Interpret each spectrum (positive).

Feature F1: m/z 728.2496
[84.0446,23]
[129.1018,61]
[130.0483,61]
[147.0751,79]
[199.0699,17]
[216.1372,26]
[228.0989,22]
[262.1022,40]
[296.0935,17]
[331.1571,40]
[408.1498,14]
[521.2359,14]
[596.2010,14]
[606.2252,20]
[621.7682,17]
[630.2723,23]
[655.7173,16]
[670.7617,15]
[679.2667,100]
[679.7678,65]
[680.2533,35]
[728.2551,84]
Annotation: Precursor loses H3PO4 to 630.2723. By mass alone: 147.0751 C5H11N2O3+, 84.0446 C4H6NO+. No confident formula. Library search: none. It comes off at 43 s.

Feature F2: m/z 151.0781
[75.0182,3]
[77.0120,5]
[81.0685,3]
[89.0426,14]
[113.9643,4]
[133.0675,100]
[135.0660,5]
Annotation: Ion formula probably C6H15O2S+. Estimated probability 0.56. It comes off at 54 s.
Peak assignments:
- 133.0675 = C6H13OS+ (loss of H2O)
- 89.0426 = C4H9S+ (loss of C2H6O2)

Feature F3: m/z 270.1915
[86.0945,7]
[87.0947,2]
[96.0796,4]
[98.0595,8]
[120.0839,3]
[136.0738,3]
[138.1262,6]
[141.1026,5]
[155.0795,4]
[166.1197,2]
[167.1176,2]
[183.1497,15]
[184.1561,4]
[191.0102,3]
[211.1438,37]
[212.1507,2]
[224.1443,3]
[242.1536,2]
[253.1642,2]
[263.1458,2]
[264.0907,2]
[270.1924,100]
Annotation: Likely formula C12H23N5O2 ([M+H]+, ion C12H24N5O2+). Estimated probability 0.75. It comes off at 44 s.
Peak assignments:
- 270.1924 = precursor
- 253.1642 = C12H21N4O2+ (loss of NH3)
- 212.1507 = C9H18N5O+ (loss of C3H6O)
- 211.1438 = C11H19N2O2+ (loss of CH5N3)
- 184.1561 = C8H18N5+ (loss of C4H6O2)
- 183.1497 = C10H19N2O+ (loss of C2H5N3O)
- 167.1176 = C9H15N2O+
- 141.1026 = C7H13N2O+
- 138.1262 = C9H16N+
- 98.0595 = C5H8NO+
- 96.0796 = C6H10N+
Structure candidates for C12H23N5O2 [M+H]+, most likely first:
- cyclo(L-Leu-Arg), CC(C)CC1NC(=O)C(CCCNC(=N)N)NC1=O 0.38
- CCC(C)C1NC(=O)C(CCCNC(=N)N)NC1=O (in silico) 0.04
- not listed 0.58

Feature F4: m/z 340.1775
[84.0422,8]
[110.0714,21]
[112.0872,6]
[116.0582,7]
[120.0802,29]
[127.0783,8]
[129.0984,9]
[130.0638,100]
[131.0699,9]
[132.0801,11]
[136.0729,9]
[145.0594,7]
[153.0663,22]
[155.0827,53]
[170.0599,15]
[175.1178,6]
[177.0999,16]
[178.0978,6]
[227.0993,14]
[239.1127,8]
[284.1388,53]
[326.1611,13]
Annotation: Tentatively Alogliptin, Cn1c(=O)cc(N2CCCC(N)C2)n(Cc2ccccc2C#N)c1=O (C18H21N5O2, [M+H]+). This scan alone may not settle the call. Estimated probability 0.51. It comes off at 58 s.
Peak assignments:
- 326.1611 = C17H20N5O2+ (loss of CH2)
- 284.1388 = C16H18N3O2+ (loss of C2H4N2)
- 178.0978 = C9H12N3O+
- 177.0999 = C8H11N5+•
- 175.1178 = C6H15N4O2+
- 170.0599 = C11H8NO+
- 153.0663 = C7H9N2O2+
- 132.0801 = C9H10N+
- 130.0638 = C9H8N+
- 112.0872 = C5H10N3+
- 110.0714 = C5H8N3+
Structure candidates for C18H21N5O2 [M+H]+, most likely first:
- Alogliptin, Cn1c(=O)cc(N2CCCC(N)C2)n(Cc2ccccc2C#N)c1=O 0.51
- not listed 0.49

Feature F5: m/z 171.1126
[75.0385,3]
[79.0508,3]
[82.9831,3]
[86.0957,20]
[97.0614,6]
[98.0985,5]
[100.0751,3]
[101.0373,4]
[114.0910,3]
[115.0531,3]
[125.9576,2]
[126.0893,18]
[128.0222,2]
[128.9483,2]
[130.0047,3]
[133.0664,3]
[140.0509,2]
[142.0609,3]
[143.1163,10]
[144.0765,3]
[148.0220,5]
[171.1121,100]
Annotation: Likely formula C8H14N2O2 ([M+H]+, ion C8H15N2O2+). It comes off at 54 s.

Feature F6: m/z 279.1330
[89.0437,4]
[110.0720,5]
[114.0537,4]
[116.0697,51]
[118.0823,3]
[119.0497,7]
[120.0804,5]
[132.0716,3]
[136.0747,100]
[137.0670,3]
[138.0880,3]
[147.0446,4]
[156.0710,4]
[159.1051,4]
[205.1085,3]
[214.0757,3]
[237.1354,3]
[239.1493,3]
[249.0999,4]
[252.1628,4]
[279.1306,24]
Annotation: Likely tyrosyl-proline, NC(Cc1ccc(O)cc1)C(=O)N1CCCC1C(=O)O or a close isomer (C14H18N2O4, [M+H]+). Estimated probability 0.75. It comes off at 42 s.
Peak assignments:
- 279.1306 = precursor
- 136.0747 = C8H10NO+
- 119.0497 = C8H7O+
- 116.0697 = C5H10NO2+
- 114.0537 = C5H8NO2+
Structure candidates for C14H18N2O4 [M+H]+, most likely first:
- tyrosyl-proline, NC(Cc1ccc(O)cc1)C(=O)N1CCCC1C(=O)O 0.75
- not listed 0.25

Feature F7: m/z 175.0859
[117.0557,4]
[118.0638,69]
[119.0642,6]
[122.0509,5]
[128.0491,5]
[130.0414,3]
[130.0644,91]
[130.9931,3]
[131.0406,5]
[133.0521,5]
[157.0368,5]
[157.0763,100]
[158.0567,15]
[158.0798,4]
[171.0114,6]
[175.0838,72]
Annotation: Precursor loses CH3NO to 130.0644. Ranked ion formulas (unconfirmed): C10H11N2O+ (score 0.97, explains 58%). The first would be C10H10N2O as [M+H]+. Assuming C10H11N2O+: fragments: 157.0763 C10H9N2+, 130.0644 C9H8N+, 128.0491 C9H6N+, 118.0638 C8H8N+. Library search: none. It comes off at 46 s.

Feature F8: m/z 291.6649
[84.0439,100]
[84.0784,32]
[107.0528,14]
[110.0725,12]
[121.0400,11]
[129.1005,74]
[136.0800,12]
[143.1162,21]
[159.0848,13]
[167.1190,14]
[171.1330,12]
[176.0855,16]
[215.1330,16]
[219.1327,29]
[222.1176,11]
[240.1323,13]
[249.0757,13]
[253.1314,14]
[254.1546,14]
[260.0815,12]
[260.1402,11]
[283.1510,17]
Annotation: By mass alone: 84.0439 C4H6NO+. No confident formula. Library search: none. It comes off at 48 s.

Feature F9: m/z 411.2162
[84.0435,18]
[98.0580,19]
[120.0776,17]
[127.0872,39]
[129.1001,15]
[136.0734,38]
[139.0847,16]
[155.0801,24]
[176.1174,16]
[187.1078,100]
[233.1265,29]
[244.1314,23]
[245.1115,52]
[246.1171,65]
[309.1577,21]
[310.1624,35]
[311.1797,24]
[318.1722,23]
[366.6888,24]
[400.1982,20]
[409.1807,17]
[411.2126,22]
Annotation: By mass alone: 127.0872 C6H11N2O+. No confident formula. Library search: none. It comes off at 43 s.

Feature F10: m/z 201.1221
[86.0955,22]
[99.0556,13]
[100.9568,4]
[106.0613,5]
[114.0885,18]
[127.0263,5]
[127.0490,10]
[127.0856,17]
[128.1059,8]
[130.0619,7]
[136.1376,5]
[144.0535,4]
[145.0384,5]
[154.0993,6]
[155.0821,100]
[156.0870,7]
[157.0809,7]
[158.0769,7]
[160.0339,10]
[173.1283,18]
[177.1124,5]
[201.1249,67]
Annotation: Ranked ion formulas (unconfirmed): C9H17N2O3+ (score 0.69, explains 67%). The first would be C9H16N2O3 as [M+H]+. Assuming C9H17N2O3+: fragments: 173.1283 C8H17N2O2+, 155.0821 C7H11N2O2+, 128.1059 C7H14NO+, 127.0856 C6H11N2O+, 127.0490 C5H7N2O2+, 99.0556 C4H7N2O+, 86.0955 C5H12N+. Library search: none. It comes off at 57 s.

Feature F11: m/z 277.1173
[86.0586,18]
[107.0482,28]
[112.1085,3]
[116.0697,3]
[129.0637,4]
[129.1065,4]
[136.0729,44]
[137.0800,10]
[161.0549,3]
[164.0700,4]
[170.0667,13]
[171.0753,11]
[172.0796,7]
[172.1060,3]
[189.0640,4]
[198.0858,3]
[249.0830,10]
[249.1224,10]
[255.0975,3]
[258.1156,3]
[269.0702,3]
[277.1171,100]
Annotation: Likely formula C14H16N2O4 ([M+H]+, ion C14H17N2O4+). Class: Carboxylic acids and derivatives. Estimated probability 0.85. It comes off at 51 s.
Peak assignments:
- 277.1171 = precursor
- 249.1224 = C13H17N2O3+ (loss of CO)
- 189.0640 = C10H9N2O2+ (loss of C4H8O2)
- 171.0753 = C7H11N2O3+
- 164.0700 = C9H10NO2+
- 161.0549 = C5H9N2O4+
- 116.0697 = C5H10NO2+
- 107.0482 = C7H7O+
- 86.0586 = C4H8NO+
Structure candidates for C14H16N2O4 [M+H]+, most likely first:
- cyclo(3-Hydroxy-Pro-Tyr), O=C1NC(Cc2ccc(O)cc2)C(=O)N2CC(O)CC12 0.38
- not listed 0.62

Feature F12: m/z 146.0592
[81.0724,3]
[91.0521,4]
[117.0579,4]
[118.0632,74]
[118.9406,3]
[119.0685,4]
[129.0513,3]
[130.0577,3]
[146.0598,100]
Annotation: Ion formula probably C9H8NO+. This scan alone may not settle the call. It comes off at 52 s.

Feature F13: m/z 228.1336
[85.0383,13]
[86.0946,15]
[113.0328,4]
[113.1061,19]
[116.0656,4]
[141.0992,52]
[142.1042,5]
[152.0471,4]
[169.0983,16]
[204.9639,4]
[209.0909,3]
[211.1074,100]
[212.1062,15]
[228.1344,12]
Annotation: Likely formula C10H17N3O3 ([M+H]+, ion C10H18N3O3+). Class: Carboxylic acids and derivatives. This scan alone may not settle the call. Estimated probability 0.89. It comes off at 42 s.
Peak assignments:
- 228.1344 = precursor
- 211.1074 = C10H15N2O3+ (loss of NH3)
- 113.1061 = C6H13N2+
- 85.0383 = C3H5N2O+
Structure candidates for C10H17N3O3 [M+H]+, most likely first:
- CC(C)CC1NC(=O)C(CC(N)=O)NC1=O 0.27
- Cordycedipeptide A, CCC(C)C1NC(=O)C(CC(N)=O)NC1=O 0.11
- not listed 0.62

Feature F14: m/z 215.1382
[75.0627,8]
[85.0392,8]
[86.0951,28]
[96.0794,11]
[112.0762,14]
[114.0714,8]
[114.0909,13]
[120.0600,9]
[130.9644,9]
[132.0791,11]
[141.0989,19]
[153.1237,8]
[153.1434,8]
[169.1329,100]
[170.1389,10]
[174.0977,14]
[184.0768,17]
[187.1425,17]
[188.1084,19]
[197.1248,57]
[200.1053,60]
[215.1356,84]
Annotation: Precursor loses CO to 187.1425, CH2O2 to 169.1329, C5H7NO3 to 86.0951. By mass alone: 112.0762 C6H10NO+, 86.0951 C5H12N+, 85.0392 C3H5N2O+. No confident formula. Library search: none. It comes off at 42 s.

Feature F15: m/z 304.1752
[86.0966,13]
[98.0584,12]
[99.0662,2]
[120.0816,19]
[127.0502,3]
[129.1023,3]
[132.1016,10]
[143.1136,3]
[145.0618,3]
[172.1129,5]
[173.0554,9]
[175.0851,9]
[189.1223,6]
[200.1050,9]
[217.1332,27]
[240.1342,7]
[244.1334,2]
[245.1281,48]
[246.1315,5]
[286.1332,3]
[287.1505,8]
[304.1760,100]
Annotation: Tentatively N=C(N)NCCCC1NC(=O)C(Cc2ccccc2)NC1=O or a related isomer (C15H21N5O2, [M+H]+). Estimated probability 0.54. It comes off at 49 s.
Peak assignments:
- 304.1760 = precursor
- 287.1505 = C15H19N4O2+ (loss of NH3)
- 245.1281 = C14H17N2O2+ (loss of CH5N3)
- 217.1332 = C13H17N2O+ (loss of C2H5N3O)
- 132.1016 = C6H14NO2+
- 129.1023 = C6H13N2O+
- 127.0502 = C5H7N2O2+
- 86.0966 = C5H12N+
Structure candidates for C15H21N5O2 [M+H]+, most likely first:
- N=C(N)NCCCC1NC(=O)C(Cc2ccccc2)NC1=O 0.54
- not listed 0.46

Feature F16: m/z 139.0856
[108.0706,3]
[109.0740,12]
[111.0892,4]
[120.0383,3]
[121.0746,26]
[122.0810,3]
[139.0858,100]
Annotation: Likely formula C7H10N2O ([M+H]+, ion C7H11N2O+). This scan alone may not settle the call. Estimated probability 0.78. It comes off at 47 s.
Peak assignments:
- 139.0858 = precursor
- 121.0746 = C7H9N2+ (loss of H2O)
Structure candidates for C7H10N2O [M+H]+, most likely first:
- 2-(6-methylpyrazin-2-yl)ethanol, Cc1cncc(CCO)n1 0.05
- (5-cyclopropyl-1H-imidazol-2-yl)methanol, OCc1ncc(C2CC2)[nH]1 0.04
- 3-(1H-imidazol-2-yl)but-3-en-1-ol, C=C(CCO)c1ncc[nH]1 0.03
- 2-(2-methylidene-1H-pyrazin-3-yl)ethanol, C=C1NC=CN=C1CCO 0.03
- 3-(2-methyl-1H-imidazol-5-yl)prop-2-en-1-ol, Cc1ncc(C=CCO)[nH]1 0.03
- not listed 0.82

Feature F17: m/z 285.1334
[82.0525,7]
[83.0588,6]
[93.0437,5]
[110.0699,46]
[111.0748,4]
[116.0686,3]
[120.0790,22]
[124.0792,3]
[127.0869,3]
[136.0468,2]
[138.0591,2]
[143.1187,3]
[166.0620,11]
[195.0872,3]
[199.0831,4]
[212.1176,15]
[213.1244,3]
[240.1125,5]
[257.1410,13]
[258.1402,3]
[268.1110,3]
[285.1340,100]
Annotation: Tentatively CYCLO(-HIS-PHE), O=C1NC(Cc2cnc[nH]2)C(=O)NC1Cc1ccccc1 or a related isomer (C15H16N4O2, [M+H]+). Estimated probability 0.58. It comes off at 48 s.
Peak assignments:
- 285.1340 = precursor
- 240.1125 = C14H14N3O+ (loss of CH3NO)
- 212.1176 = C13H14N3+ (loss of C2H3NO2)
- 195.0872 = C8H11N4O2+ (loss of C7H6)
- 127.0869 = C6H11N2O+
- 110.0699 = C5H8N3+
- 93.0437 = C5H5N2+
Structure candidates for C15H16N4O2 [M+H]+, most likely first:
- CYCLO(-HIS-PHE), O=C1NC(Cc2cnc[nH]2)C(=O)NC1Cc1ccccc1 0.58
- not listed 0.42

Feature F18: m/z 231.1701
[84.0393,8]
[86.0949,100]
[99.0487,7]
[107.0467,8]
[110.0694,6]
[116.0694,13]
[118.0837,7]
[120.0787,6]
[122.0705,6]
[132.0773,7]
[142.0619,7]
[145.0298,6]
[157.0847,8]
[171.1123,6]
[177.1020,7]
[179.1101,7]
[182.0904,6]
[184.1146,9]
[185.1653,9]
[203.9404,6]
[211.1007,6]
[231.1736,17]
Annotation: Likely formula C11H22N2O3 ([M+H]+, ion C11H23N2O3+). Some main peaks are unassigned, so the spectrum may be mixed. It comes off at 48 s.

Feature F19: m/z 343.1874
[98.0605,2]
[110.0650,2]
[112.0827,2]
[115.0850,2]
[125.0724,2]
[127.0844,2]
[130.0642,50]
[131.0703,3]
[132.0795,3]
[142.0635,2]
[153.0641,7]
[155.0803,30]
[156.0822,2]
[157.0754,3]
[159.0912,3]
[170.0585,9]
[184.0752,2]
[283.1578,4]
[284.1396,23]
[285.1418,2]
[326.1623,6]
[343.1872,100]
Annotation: Tentatively NC(N)=NCCCC1NC(=O)C(Cc2c[nH]c3ccccc23)NC1=O or a related isomer (C17H22N6O2, [M+H]+). Estimated probability 0.53. It comes off at 57 s.
Peak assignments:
- 343.1872 = precursor
- 326.1623 = C17H20N5O2+ (loss of NH3)
- 284.1396 = C16H18N3O2+ (loss of CH5N3)
- 159.0912 = C10H11N2+
- 157.0754 = C10H9N2+
- 155.0803 = C7H11N2O2+
- 153.0641 = C5H7N5O+•
- 132.0795 = C9H10N+
- 130.0642 = C9H8N+
- 98.0605 = C5H8NO+
Structure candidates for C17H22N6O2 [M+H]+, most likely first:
- NC(N)=NCCCC1NC(=O)C(Cc2c[nH]c3ccccc23)NC1=O 0.53
- not listed 0.47

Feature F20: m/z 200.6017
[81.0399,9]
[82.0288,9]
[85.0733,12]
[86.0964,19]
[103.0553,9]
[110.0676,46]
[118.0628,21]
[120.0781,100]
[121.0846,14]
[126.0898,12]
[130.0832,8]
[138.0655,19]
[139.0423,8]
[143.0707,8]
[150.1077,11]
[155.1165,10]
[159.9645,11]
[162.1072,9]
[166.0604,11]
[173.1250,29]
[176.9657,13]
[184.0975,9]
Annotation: No confident formula. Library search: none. It comes off at 52 s.

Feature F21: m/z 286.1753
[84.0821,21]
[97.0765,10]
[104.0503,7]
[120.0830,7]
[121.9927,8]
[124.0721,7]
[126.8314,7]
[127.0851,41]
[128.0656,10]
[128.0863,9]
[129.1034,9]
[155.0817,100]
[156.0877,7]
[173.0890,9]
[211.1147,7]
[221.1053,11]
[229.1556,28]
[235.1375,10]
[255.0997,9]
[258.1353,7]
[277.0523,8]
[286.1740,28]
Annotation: Likely formula C13H23N3O4 ([M+H]+, ion C13H24N3O4+). This scan alone may not settle the call. Estimated probability 0.80. It comes off at 56 s.
Peak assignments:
- 286.1740 = precursor
- 229.1556 = C11H21N2O3+ (loss of C2H3NO)
- 221.1053 = C12H15NO3+•
- 155.0817 = C7H11N2O2+
- 127.0851 = C6H11N2O+
- 104.0503 = C7H6N+
- 97.0765 = C5H9N2+
Structure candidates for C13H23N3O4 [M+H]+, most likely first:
- Gly-Pro-Ile, CCC(C)C(NC(=O)C1CCCN1C(=O)CN)C(=O)O 0.16
- Gly-Pro-Leu, CC(C)CC(NC(=O)C1CCCN1C(=O)CN)C(=O)O 0.11
- not listed 0.73

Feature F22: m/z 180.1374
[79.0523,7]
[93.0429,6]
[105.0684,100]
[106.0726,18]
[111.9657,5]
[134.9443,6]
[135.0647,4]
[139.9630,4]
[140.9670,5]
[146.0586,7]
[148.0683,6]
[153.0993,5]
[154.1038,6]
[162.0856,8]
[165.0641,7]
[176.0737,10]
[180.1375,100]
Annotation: Ion formula probably C11H18NO+. Estimated probability 0.64. It comes off at 55 s.
Peak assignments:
- 180.1375 = precursor
- 105.0684 = C8H9+ (loss of C3H9NO)

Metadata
Source given for the study: Homo sapiens
Mass spectrometer: maXis
This injection: method: C18 reverse phase, positive ESI, maXis Impact HD; strain: Clostridium orbiscindens 1 3 50AFAA; medium: brain heart infusion broth; material: culture supernatant; extract: SPE, 100% methanol elution; setting: anaerobic
Title: HMP cultures full set
